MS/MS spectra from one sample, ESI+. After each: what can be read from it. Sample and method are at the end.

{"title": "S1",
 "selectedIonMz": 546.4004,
 "peaks": [[85.1016, 9, "C6H13+"], [89.0599, 9], [93.0717, 7], [121.0660, 23], [121.1000, 6, "C9H13+"], [133.0867, 28], [147.1152, 6], [149.0964, 6, "C10H13O+"], [149.1349, 9], [165.0934, 17], [177.1132, 10], [221.1391, 6], [231.2115, 13, "C17H27+"], [247.2081, 22], [253.1551, 8], [291.2307, 42, "C19H31O2+"], [292.2350, 6], [351.2516, 7], [403.2384, 12], [411.2715, 16], [469.3108, 7], [471.2958, 19], [472.2985, 7], [487.2819, 13], [529.3740, 83, "C29H53O8+ (NH3 lost)"], [530.3770, 29], [544.3475, 6], [546.4014, 100, "C29H56NO8+ precursor"]]}
ID: Ion formula C29H56NO8+; adduct and structure open. This scan alone may not settle the call. Confidence 0.93. Elutes at 6.4 min.
Structure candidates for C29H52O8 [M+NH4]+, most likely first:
CCCCCCCCCc1ccc(OCCOCCOCCOCCOCCOCCOCCO)cc1 (0.31)
CC(C)CCCCCCc1ccc(OCCOCCOCCOCCOCCOCCOCCO)cc1 (0.06)
other (0.63)

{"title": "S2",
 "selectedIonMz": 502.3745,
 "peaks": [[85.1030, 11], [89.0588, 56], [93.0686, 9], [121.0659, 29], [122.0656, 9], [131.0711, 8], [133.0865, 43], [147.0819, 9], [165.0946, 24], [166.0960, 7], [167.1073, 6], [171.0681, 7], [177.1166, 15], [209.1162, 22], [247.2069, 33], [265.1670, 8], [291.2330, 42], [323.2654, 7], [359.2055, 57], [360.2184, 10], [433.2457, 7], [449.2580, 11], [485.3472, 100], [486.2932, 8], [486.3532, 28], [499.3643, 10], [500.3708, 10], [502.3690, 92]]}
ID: Mass differences fit NH3 to 485.3472. Fragments with one fitting formula: 167.1073 C10H15O2+, 89.0588 C4H9O2+. Possible markers: 89.0588 (polyethylene glycol unit). Elutes at 6.4 min.

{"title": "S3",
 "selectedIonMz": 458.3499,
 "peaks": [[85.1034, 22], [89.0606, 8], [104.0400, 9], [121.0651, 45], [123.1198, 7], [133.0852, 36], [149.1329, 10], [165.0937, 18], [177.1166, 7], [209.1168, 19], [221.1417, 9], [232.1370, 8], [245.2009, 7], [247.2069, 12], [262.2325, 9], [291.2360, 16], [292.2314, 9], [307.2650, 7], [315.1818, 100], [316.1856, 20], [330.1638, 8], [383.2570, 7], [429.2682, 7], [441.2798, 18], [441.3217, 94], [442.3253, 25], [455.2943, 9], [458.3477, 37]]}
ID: Tentative composition C25H48NO6+. This scan alone may not settle the call. Elutes at 6.4 min.

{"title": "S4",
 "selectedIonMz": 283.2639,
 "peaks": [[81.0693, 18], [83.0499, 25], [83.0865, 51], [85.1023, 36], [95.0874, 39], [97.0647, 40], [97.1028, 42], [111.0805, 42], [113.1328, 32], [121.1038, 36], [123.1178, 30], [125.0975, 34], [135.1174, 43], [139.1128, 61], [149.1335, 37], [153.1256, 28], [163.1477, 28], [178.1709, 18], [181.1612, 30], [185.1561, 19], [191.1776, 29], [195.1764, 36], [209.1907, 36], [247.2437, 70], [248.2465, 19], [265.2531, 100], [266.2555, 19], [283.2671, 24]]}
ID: Ion formula C18H35O2+; adduct and structure open. This scan alone may not settle the call. Elutes at 6.5 min.

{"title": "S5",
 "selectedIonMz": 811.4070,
 "peaks": [[117.0731, 3], [119.0838, 3], [121.0689, 3], [173.0959, 3, "C12H13O+"], [201.1627, 3, "C15H21+"], [291.2370, 3], [451.2839, 6], [509.3291, 4, "C25H49O10+"], [511.3013, 10, "C29H44NaO6+"], [571.3256, 6, "C31H48NaO8+"], [572.3090, 3], [631.3440, 10, "C33H52NaO10+ (C6H12O6 lost)"], [663.4042, 3, "C35H60NaO10+ (C4H4O6 lost)"], [689.3809, 3], [690.3999, 3], [691.3626, 10, "C35H56NaO12+ (C4H8O4 lost)"], [692.3591, 4], [749.4019, 5], [750.4084, 5], [751.3931, 19, "C39H59O14+ (H5NaO2 lost)"], [752.3947, 8], [807.4365, 4], [808.0074, 4], [808.4191, 5], [808.4681, 3], [808.5388, 3], [809.4255, 25], [811.4102, 100, "C39H64NaO16+ precursor"]]}
ID: Tentative composition C39H64NaO16+. This scan alone may not settle the call. Confidence 0.81. Elutes at 6.5 min.

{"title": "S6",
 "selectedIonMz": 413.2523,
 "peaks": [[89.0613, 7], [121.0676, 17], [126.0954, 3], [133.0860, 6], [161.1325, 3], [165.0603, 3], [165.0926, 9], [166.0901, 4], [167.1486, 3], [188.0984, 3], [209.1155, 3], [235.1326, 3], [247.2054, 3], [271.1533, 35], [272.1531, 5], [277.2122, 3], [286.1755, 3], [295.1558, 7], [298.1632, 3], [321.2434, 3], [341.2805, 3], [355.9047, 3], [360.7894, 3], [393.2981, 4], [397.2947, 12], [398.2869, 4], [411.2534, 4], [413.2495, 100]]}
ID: Fragments with one fitting formula: 161.1325 C12H17+. Elutes at 6.5 min.

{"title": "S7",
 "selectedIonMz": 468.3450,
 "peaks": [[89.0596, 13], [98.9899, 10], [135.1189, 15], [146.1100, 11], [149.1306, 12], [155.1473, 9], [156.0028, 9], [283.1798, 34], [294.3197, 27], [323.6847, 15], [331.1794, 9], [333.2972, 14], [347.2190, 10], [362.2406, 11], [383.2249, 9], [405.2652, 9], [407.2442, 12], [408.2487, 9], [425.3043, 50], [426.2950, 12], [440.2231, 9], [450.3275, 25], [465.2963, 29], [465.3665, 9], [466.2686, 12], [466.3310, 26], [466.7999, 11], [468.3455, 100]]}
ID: Ion formula C23H51NO6P+; adduct and structure open. This scan alone may not settle the call. Elutes at 6.5 min.

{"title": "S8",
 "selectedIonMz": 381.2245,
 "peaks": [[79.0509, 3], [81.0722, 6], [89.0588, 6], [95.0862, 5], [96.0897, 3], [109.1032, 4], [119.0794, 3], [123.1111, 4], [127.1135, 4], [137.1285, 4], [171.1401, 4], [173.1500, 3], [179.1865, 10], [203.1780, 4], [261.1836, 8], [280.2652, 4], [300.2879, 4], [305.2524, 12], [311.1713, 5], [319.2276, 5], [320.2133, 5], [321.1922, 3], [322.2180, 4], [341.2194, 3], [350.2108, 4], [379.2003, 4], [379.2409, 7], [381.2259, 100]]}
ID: Tentative composition C19H34NaO6+. This scan alone may not settle the call. Elutes at 6.5 min.

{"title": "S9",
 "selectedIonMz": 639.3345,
 "peaks": [[85.1027, 6], [87.0457, 3], [102.0677, 6], [117.0876, 3], [120.0899, 3], [161.1356, 3], [177.1139, 4], [187.1478, 3, "C14H19+"], [201.1631, 5, "C15H21+"], [227.2055, 4], [253.2167, 3, "C16H29O2+"], [257.2255, 4, "C19H29+"], [325.2743, 3, "C20H37O3+"], [339.2173, 4, "C19H31O5+"], [357.1846, 3], [399.2515, 7, "C23H36NaO4+"], [459.2726, 13, "C25H40NaO6+ (C6H12O6 lost)"], [460.2809, 5, "C25H41NaO6+•"], [461.2356, 3], [518.3077, 5], [519.2910, 23], [520.3125, 5], [577.3318, 6, "C30H50NaO9+ (CH2O3 lost)"], [579.3176, 29, "C31H47O10+ (H5NaO2 lost)"], [580.3118, 10], [637.0822, 3], [637.3569, 11], [639.3386, 100, "C31H52NaO12+ precursor"]]}
ID: Tentative composition C31H52NaO12+. This scan alone may not settle the call. Confidence 0.78. Elutes at 6.5 min.

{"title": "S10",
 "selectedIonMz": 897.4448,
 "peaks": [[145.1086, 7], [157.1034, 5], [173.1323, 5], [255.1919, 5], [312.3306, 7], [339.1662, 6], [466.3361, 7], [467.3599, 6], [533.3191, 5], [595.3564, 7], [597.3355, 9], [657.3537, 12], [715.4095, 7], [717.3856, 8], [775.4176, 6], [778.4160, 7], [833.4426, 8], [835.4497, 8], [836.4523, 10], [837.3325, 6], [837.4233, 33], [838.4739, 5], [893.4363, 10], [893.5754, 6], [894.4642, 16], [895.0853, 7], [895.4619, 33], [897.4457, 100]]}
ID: Tentative composition C43H70NaO18+. This scan alone may not settle the call. Elutes at 6.5 min.

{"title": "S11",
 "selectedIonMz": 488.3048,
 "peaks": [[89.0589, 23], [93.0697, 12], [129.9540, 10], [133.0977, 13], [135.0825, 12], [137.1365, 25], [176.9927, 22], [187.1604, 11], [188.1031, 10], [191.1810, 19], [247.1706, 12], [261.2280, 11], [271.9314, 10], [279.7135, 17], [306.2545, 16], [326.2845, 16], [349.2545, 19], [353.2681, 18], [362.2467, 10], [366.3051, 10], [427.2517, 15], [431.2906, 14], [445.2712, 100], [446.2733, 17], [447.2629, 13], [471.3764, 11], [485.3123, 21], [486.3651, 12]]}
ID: Fragments with one fitting formula: 93.0697 C7H9+, 89.0589 C4H9O2+. Possible markers: 89.0589 (polyethylene glycol unit). Elutes at 6.5 min.

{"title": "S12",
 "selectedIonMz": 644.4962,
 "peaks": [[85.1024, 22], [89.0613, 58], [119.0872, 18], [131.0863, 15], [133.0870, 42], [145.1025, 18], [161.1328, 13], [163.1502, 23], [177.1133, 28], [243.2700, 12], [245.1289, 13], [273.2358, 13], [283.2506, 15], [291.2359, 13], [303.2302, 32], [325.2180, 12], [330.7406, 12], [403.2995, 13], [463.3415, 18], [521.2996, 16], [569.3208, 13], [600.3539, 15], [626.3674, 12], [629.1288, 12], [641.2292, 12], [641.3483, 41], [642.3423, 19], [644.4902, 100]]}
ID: Tentative composition C32H70NO11+. Some main peaks are unassigned, so the spectrum may be mixed. Elutes at 6.6 min.

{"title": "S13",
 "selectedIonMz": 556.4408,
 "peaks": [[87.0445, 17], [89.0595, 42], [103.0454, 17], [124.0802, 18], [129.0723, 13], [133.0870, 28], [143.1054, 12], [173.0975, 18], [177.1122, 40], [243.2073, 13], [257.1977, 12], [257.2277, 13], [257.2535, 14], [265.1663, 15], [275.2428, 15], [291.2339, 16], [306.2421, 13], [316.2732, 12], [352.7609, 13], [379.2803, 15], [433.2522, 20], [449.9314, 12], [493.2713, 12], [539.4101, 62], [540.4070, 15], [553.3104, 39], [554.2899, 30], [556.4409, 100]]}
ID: Tentative composition C28H62NO9+. Elutes at 6.6 min.

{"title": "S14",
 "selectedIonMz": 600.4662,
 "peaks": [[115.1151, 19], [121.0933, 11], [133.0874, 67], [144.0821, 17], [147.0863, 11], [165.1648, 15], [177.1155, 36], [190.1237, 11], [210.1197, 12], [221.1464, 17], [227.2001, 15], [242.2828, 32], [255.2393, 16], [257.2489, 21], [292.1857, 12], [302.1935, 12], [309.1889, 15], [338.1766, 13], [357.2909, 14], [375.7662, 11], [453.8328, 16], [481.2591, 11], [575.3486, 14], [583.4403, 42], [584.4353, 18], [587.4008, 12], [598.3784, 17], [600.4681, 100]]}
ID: Ion formula C30H66NO10+; adduct and structure open. Elutes at 6.6 min.

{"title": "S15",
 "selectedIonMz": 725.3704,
 "peaks": [[85.1010, 4, "C6H13+"], [89.0602, 12, "C4H9O2+"], [119.0859, 6, "C9H11+"], [121.1003, 9, "C9H13+"], [124.0831, 4], [133.0875, 6], [161.0974, 4], [166.0938, 4], [172.1219, 5], [177.1148, 5], [201.1597, 4], [253.2213, 6], [344.2749, 8], [425.2683, 4], [485.2880, 15, "C27H42NaO6+"], [545.3043, 9, "C29H46NaO8+ (C6H12O6 lost)"], [546.3127, 6, "C29H47NaO8+•"], [603.3488, 7], [605.3284, 14], [606.3380, 7], [663.3780, 4], [665.3532, 30], [666.3730, 6], [721.4556, 5], [722.4701, 5], [723.4019, 20], [723.4736, 4], [725.3741, 100, "C35H58NaO14+ precursor"]]}
ID: Tentative composition C35H58NaO14+. This scan alone may not settle the call. Confidence 0.81. Elutes at 6.6 min.

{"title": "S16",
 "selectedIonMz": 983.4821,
 "peaks": [[128.0635, 6], [131.0852, 7, "C10H11+"], [133.0876, 5], [173.1347, 5], [563.3383, 6], [564.3292, 5], [621.3688, 5, "C27H57O15+"], [623.3509, 10], [624.3591, 5, "C35H53NaO8+•"], [681.3992, 5], [682.4041, 5, "C38H59NaO9+•"], [683.3700, 15, "C28H59O18+"], [741.4094, 8, "C31H65O19+"], [742.4302, 6], [743.4072, 9, "C34H63O17+"], [744.3971, 5], [804.4194, 9], [861.4618, 5], [863.4486, 5], [864.4610, 5], [922.4749, 5], [923.4535, 15, "C45H72NaO18+ (C2H4O2 lost)"], [979.4805, 18], [979.5576, 7], [980.5093, 6], [981.4995, 33], [981.6262, 8], [983.4842, 100, "C47H76NaO20+ precursor"]]}
ID: Ion formula C47H76NaO20+; adduct and structure open. This scan alone may not settle the call. Confidence 0.91. Elutes at 6.6 min.

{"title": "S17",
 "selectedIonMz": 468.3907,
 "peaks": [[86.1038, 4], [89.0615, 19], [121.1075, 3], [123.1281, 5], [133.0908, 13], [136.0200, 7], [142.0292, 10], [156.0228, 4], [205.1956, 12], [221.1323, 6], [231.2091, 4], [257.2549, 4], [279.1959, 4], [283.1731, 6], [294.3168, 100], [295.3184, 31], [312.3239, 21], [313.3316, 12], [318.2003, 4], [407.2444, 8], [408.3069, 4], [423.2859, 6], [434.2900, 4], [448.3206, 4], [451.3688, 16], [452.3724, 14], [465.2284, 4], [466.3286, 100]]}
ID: Tentative composition C24H54NO7+. This scan alone may not settle the call. Elutes at 6.6 min.

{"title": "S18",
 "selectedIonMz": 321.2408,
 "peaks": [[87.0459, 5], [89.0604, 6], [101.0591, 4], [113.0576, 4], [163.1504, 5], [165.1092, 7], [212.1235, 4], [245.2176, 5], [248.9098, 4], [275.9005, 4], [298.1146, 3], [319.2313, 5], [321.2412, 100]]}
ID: Tentative composition C20H33O3+. This scan alone may not settle the call. Elutes at 6.6 min.

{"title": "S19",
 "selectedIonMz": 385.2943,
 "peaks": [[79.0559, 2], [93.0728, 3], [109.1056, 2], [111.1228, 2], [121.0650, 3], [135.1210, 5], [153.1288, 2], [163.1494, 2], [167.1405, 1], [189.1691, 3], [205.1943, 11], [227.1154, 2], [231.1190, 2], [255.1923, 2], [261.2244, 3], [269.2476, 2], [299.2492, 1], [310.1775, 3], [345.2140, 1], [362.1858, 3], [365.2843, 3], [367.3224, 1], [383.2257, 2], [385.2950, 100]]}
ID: Tentative composition C22H41O5+. This scan alone may not settle the call. Elutes at 6.6 min.

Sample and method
Organism or sample type: Homo sapiens
MS platform: maXis impact HD
Preparation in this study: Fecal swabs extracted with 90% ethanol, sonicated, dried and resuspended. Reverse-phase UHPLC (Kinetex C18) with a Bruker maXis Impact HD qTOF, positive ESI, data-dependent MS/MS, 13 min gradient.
Material: stool (fecal swab)
Method: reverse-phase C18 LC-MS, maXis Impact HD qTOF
Extract: 90% ethanol-water
Data set: American Gut Phase 1 - Metabolomics
Tags: human, stool, fecal, metabolome
